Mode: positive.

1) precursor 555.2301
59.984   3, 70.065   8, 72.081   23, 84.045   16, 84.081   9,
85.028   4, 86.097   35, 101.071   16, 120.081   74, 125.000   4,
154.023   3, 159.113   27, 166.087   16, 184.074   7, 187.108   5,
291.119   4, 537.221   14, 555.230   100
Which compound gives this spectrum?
Neutral losses: H2O to 537.221. Small ions: 166.087 C9H12NO2+, 120.081 C8H10N+, 101.071 C4H9N2O+, 86.097 C5H12N+, 85.028 C4H5O2+, 84.081 C5H10N+, 84.045 C4H6NO+, 72.081 C4H10N+, 70.065 C4H8N+. Ranked ion formulas (unconfirmed): C27H36N2NaO9+ (100% of fragment height); C24H35N4O11+ (97% of fragment height). Elutes at 4.5 min.

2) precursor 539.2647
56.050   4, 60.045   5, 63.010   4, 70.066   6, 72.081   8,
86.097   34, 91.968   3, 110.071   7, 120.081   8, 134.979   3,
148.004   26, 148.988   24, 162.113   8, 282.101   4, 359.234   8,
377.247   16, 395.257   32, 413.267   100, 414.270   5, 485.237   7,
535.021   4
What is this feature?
Small ions: 162.113 C7H16NO3+, 120.081 C8H10N+, 110.071 C5H8N3+, 86.097 C5H12N+, 72.081 C4H10N+, 70.066 C4H8N+. Elutes at 4.5 min.

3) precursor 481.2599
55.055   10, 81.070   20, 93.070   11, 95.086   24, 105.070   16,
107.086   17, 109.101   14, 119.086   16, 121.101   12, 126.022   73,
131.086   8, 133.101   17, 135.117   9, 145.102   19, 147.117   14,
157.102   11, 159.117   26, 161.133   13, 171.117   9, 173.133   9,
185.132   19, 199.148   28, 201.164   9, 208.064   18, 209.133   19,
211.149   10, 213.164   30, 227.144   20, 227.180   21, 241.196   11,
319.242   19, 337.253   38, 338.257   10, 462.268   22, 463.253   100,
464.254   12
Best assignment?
Small ions: 173.133 C13H17+, 171.117 C13H15+, 161.133 C12H17+, 159.117 C12H15+, 157.102 C12H13+, 147.117 C11H15+, 145.102 C11H13+, 135.117 C10H15+, 133.101 C10H13+, 131.086 C10H11+, 121.101 C9H13+, 119.086 C9H11+, 109.101 C8H13+, 107.086 C8H11+, 105.070 C8H9+, 95.086 C7H11+, 93.070 C7H9+, 81.070 C6H9+, 55.055 C4H7+. Elutes at 4.5 min.

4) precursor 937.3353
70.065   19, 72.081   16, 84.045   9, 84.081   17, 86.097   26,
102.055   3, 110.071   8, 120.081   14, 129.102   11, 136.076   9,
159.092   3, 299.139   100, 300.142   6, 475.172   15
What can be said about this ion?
C45H53N4O18+; most likely C45H52N4O18 as [M+H]+. No structure assigned. Likely class: Tetrapyrroles and derivatives. Elutes at 4.5 min.
Peak formulas, by exact mass: m/z 299.139 C17H19N2O3+; m/z 136.076 C8H10NO+; m/z 120.081 C8H10N+; m/z 110.071 C5H8N3+; m/z 86.097 C5H12N+; m/z 84.081 C5H10N+; m/z 84.045 C4H6NO+; m/z 72.081 C4H10N+; m/z 70.065 C4H8N+
Candidates for C45H52N4O18 [M+H]+, with the chance of each: Bilirubin diglucuronide, C=CC1=C(C)C(=Cc2[nH]c(Cc3[nH]c(C=C4NC(=O)C(C)=C4C=C)c(C)c3CCC(=O)OC3OC(C(=O)O)C(O)C(O)C3O)c(CCC(=O)OC3OC(C(=O)O)C(O)C(O)C3O)c2C)NC1=O, p=27%; other, p=73%

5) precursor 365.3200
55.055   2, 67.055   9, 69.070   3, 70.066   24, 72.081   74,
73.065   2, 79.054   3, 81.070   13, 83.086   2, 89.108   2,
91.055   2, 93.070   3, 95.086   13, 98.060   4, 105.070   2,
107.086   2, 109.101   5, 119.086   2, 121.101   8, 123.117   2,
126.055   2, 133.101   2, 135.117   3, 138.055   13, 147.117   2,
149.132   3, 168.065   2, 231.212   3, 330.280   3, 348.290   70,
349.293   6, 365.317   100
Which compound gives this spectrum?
Small ions: 138.055 C7H8NO2+, 121.101 C9H13+, 109.101 C8H13+, 95.086 C7H11+, 81.070 C6H9+, 72.081 C4H10N+, 70.066 C4H8N+, 67.055 C5H7+. Elutes at 4.6 min.

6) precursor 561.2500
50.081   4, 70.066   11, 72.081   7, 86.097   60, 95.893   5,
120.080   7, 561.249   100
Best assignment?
Ranked ion formulas (unconfirmed): C21H41N2O15+ (79% of fragment height). Assuming C21H41N2O15+: fragment formulas: 120.080 C8H10N+, 86.097 C5H12N+, 72.081 C4H10N+, 70.066 C4H8N+. Elutes at 4.5 min.

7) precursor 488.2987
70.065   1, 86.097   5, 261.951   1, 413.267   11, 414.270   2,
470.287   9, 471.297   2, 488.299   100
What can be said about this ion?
Likely glycocholic acid, CC(CCC(=O)NCC(=O)O)C1CCC2C3C(O)CC4CC(O)CCC4(C)C3CC(O)C12C or a close isomer (C26H43NO6, [M+Na]+). Likely class: Steroids and steroid derivatives. Elutes at 4.5 min.
Peak formulas, by exact mass: m/z 488.299 C26H43NNaO6+ precursor; m/z 471.297 C26H42NNaO5+•; m/z 470.287 C26H41NNaO5+ (H2O lost); m/z 413.267 C24H38NaO4+ (C2H5NO2 lost); m/z 86.097 C5H12N+; m/z 70.065 C4H8N+

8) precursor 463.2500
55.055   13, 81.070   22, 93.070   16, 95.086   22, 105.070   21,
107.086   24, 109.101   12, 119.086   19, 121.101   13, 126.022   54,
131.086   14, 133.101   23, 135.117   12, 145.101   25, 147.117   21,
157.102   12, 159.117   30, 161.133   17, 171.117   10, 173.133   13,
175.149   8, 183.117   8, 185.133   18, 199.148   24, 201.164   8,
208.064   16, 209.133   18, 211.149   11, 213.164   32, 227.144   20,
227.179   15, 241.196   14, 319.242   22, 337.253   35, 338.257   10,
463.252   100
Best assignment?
Small ions: 173.133 C13H17+, 171.117 C13H15+, 161.133 C12H17+, 159.117 C12H15+, 157.102 C12H13+, 147.117 C11H15+, 145.101 C11H13+, 135.117 C10H15+, 133.101 C10H13+, 131.086 C10H11+, 121.101 C9H13+, 119.086 C9H11+, 109.101 C8H13+, 107.086 C8H11+, 105.070 C8H9+, 95.086 C7H11+, 93.070 C7H9+, 81.070 C6H9+, 55.055 C4H7+. Elutes at 4.5 min.

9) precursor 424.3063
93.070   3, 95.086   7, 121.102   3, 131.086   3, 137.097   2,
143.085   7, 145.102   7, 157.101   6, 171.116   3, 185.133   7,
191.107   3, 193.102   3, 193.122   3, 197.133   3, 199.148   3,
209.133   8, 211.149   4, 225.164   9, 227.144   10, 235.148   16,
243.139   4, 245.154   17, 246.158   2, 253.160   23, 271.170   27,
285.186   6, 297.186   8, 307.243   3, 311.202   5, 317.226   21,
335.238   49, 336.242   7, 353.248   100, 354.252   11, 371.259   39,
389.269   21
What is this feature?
[M+NH4]+ of C24H38O5; best candidate, uncertain: 7-Ketodeoxycholic acid, CC(CCC(=O)O)C1CCC2C3C(=O)CC4CC(O)CCC4(C)C3CC(O)C12C. Likely class: Steroids and steroid derivatives. Elutes at 4.6 min.
Peak formulas, by exact mass: m/z 389.269 C24H37O4+ (H2O + NH3 lost); m/z 371.259 C24H35O3+ (2 H2O + NH3 lost); m/z 353.248 C24H33O2+ (H9NO3 lost); m/z 335.238 C24H31O+ (H11NO4 lost); m/z 311.202 C21H27O2+; m/z 227.144 C16H19O+; m/z 225.164 C17H21+; m/z 209.133 C16H17+; m/z 185.133 C14H17+; m/z 157.101 C12H13+; m/z 145.102 C11H13+; m/z 143.085 C11H11+; m/z 95.086 C7H11+
Candidates for C24H38O5 [M+NH4]+, with the chance of each: 7-Ketodeoxycholic acid, CC(CCC(=O)O)C1CCC2C3C(=O)CC4CC(O)CCC4(C)C3CC(O)C12C, p=66%; other, p=34%

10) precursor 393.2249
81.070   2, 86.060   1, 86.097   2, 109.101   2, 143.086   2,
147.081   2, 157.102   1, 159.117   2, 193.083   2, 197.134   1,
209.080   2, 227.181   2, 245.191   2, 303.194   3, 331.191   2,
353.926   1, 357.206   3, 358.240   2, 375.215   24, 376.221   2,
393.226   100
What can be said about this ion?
[M+Na]+ of C20H34O6, probably TXB2, CCCCCC(O)C=CC1OC(O)CC(O)C1CC=CCCCC(=O)O. Likely class: Fatty Acyls. Elutes at 4.5 min.
Peak formulas, by exact mass: m/z 393.226 C20H34NaO6+ precursor; m/z 375.215 C20H32NaO5+ (H2O lost); m/z 303.194 C17H28NaO3+ (C3H6O3 lost); m/z 245.191 C17H25O+; m/z 209.080 C9H14NaO4+; m/z 197.134 C15H17+; m/z 193.083 C9H14NaO3+; m/z 159.117 C12H15+; m/z 157.102 C12H13+; m/z 147.081 C10H11O+; m/z 143.086 C11H11+; m/z 109.101 C8H13+; m/z 81.070 C6H9+
Candidates for C20H34O6 [M+Na]+, with the chance of each: TXB2, CCCCCC(O)C=CC1OC(O)CC(O)C1CC=CCCCC(=O)O, p=78%; CCCCCC=CCC(O)C=C(O)C1C(O)CC(O)C1CCCC(=O)O, p=4%; other, p=18%

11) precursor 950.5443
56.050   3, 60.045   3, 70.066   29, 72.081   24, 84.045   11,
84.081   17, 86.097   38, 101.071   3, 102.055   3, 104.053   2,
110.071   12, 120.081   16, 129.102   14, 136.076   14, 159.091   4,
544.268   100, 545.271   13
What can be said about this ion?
Small ions: 136.076 C8H10NO+, 120.081 C8H10N+, 110.071 C5H8N3+, 86.097 C5H12N+, 84.081 C5H10N+, 84.045 C4H6NO+, 72.081 C4H10N+, 70.066 C4H8N+. Elutes at 4.6 min.

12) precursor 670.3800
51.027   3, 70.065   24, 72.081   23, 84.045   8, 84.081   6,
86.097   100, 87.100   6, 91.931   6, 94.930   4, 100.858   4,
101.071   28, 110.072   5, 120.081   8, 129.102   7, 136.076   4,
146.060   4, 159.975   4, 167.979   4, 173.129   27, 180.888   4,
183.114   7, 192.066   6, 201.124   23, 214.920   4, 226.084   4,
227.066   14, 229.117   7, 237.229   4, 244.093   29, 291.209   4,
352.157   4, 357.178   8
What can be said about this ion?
Ion formula C34H56NO12+; adduct and structure open. Likely class: Fatty Acyls. This scan alone may not settle the call. Elutes at 4.6 min.
Peak formulas, by exact mass: m/z 192.066 C10H10NO3+; m/z 146.060 C9H8NO+; m/z 136.076 C8H10NO+; m/z 120.081 C8H10N+; m/z 86.097 C5H12N+; m/z 84.081 C5H10N+; m/z 84.045 C4H6NO+; m/z 72.081 C4H10N+; m/z 70.065 C4H8N+

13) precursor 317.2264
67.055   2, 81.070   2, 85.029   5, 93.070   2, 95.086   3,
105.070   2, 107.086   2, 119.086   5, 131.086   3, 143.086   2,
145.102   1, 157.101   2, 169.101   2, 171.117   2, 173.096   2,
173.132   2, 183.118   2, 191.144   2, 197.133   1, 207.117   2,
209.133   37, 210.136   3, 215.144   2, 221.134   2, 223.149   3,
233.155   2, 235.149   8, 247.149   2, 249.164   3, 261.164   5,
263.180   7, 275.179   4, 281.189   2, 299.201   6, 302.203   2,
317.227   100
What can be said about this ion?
Tentative composition C24H29+. Elutes at 4.6 min.
Peak formulas, by exact mass: m/z 317.227 C24H29+ precursor; m/z 275.179 C21H23+ (C3H6 lost); m/z 263.180 C20H23+ (C4H6 lost); m/z 261.164 C20H21+ (C4H8 lost); m/z 249.164 C19H21+ (C5H8 lost); m/z 247.149 C19H19+ (C5H10 lost); m/z 235.149 C18H19+ (C6H10 lost); m/z 223.149 C17H19+ (C7H10 lost); m/z 209.133 C16H17+; m/z 207.117 C16H15+; m/z 183.118 C14H15+; m/z 173.132 C13H17+; m/z 171.117 C13H15+; m/z 169.101 C13H13+; m/z 157.101 C12H13+; m/z 145.102 C11H13+; m/z 143.086 C11H11+; m/z 131.086 C10H11+; m/z 119.086 C9H11+; m/z 107.086 C8H11+; m/z 105.070 C8H9+; m/z 95.086 C7H11+; m/z 93.070 C7H9+; m/z 81.070 C6H9+; m/z 67.055 C5H7+

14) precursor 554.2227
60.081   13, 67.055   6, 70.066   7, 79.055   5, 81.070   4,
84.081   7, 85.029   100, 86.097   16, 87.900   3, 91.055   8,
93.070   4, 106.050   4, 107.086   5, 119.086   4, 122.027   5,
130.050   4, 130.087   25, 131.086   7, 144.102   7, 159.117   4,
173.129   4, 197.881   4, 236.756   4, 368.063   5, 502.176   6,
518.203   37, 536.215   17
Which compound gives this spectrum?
Neutral losses: H2O to 536.215, 2 H2O to 518.203. Ranked ion formulas (unconfirmed): C26H36NO12+ (90% of fragment height). Assuming C26H36NO12+: main product ions: 536.215 C26H34NO11+, 518.203 C26H32NO10+, 368.063 C15H14NO10+, 159.117 C12H15+, 144.102 C7H14NO2+, 131.086 C10H11+, 130.087 C6H12NO2+, 107.086 C8H11+, 93.070 C7H9+, 91.055 C7H7+, 86.097 C5H12N+, 85.029 C4H5O2+, 84.081 C5H10N+, 79.055 C6H7+, 70.066 C4H8N+, 67.055 C5H7+, 60.081 C3H10N+. Elutes at 4.6 min.

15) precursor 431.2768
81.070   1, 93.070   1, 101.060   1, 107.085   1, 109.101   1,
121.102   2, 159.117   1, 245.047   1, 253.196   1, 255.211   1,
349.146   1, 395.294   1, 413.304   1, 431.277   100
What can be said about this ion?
C24H40NaO5+; most likely C24H40O5 as [M+Na]+. No structure assigned. Likely class: Steroids and steroid derivatives. This scan alone may not settle the call. Elutes at 4.6 min.
Peak formulas, by exact mass: m/z 431.277 C24H40NaO5+ precursor; m/z 255.211 C19H27+; m/z 159.117 C12H15+; m/z 121.102 C9H13+; m/z 109.101 C8H13+; m/z 107.085 C8H11+; m/z 101.060 C5H9O2+; m/z 93.070 C7H9+; m/z 81.070 C6H9+
Candidates for C24H40O5 [M+Na]+, with the chance of each: cholic acid, CC(CCC(=O)O)C1CCC2C3C(O)CC4CC(O)CCC4(C)C3CC(O)C12C, p=18%; CC(C(=O)OCCO)C1CCC2C3C(O)CC4CC(O)CCC4(C)C3CCC12C, p=4%; 3alpha,11beta,12beta-Trihydroxy-5beta-cholan-24-oic Acid, CC(CCC(=O)O)C1CCC2C3CCC4CC(O)CCC4(C)C3C(O)C(O)C12C, p=3%; 6a,12a-Dihydroxylithocholic acid, CC(CCC(=O)O)C1CCC2C3CC(O)C4CC(O)CCC4(C)C3CC(O)C12C, p=3%; 1,3,12-Trihydroxycholan-24-oic acid, CC(CCC(=O)O)C1CCC2C3CCC4CC(O)CC(O)C4(C)C3CC(O)C12C, p=3%; other, p=69%

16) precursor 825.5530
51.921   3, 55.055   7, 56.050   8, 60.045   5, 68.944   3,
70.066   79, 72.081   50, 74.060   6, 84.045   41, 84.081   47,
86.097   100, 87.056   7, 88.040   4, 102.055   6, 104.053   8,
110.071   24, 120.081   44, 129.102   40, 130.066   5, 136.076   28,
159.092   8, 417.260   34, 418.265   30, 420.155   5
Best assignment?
Small ions: 159.092 C10H11N2+, 136.076 C8H10NO+, 120.081 C8H10N+, 110.071 C5H8N3+, 102.055 C4H8NO2+, 87.056 C3H7N2O+, 86.097 C5H12N+, 84.081 C5H10N+, 84.045 C4H6NO+, 74.060 C3H8NO+, 72.081 C4H10N+, 70.066 C4H8N+, 60.045 C2H6NO+, 56.050 C3H6N+, 55.055 C4H7+. Elutes at 4.6 min.

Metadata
Organism or sample type: Mus musculus
Instrument: Q Exactive
This injection: material: jejunum; extract: methanol-water (1:1); method: reverse phase C18, positive ESI, Q Exactive
Data set: ABX 3D Mouse Plates 1-16
